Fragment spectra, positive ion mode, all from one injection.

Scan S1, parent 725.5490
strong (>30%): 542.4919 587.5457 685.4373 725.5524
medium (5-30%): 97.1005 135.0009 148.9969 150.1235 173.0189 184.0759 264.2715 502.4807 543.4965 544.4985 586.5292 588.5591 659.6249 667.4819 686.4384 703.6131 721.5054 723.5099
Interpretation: By mass alone: 97.1005 C7H13+. Eluted at 801 s.

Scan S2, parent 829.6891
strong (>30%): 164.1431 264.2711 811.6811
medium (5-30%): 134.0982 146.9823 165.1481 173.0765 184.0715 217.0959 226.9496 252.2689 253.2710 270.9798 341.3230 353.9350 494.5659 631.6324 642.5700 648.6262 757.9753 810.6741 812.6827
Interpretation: A weak lead: HexCer 41:2;O3, C47H89NO9, [M+NH4]+. (p = 0.58). Eluted at 812 s.
Annotated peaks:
  811.6811 C47H91N2O8+ loss of H2O
  648.6262 C42H82NO3+
  642.5700 C38H76NO6+
  631.6324 C43H83O2+
  494.5659 C34H72N+
  341.3230 C25H41+
  264.2711 C18H34N+
  252.2689 C17H34N+
  217.0959 C12H13N2O2+
  164.1431 C11H18N+

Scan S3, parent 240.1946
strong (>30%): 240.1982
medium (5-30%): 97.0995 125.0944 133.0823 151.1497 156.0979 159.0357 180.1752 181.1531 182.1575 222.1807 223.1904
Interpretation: Tentative composition C14H26NO2+. This scan alone may not settle the call. Eluted at 763 s.

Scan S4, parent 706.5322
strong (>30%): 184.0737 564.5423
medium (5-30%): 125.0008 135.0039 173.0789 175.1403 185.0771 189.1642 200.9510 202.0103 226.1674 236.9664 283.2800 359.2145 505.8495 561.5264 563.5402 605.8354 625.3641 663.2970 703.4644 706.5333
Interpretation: A weak lead: PC 30:0, C38H76NO8P, [M+H]+. This scan alone may not settle the call. (p = 0.66). Eluted at 736 s.
Annotated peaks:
  706.5333 C38H77NO8P+ precursor
  563.5402 C37H71O3+
  561.5264 C37H69O3+
  202.0103 C3H9NO7P+
  189.1642 C14H21+
  173.0789 C8H13O4+
  125.0008 C2H6O4P+

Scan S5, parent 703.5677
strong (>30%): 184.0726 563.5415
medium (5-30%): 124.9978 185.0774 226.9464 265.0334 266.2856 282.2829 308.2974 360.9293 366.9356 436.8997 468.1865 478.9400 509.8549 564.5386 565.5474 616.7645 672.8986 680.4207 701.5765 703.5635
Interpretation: Tentative composition C39H78N2O6P+. What was isolated is the M+2 isotope of that ion. Eluted at 723 s.

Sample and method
Source: Fusobacterium nucleatum
Mass spectrometer: maXis
Sample: material: biofilm extract
Project: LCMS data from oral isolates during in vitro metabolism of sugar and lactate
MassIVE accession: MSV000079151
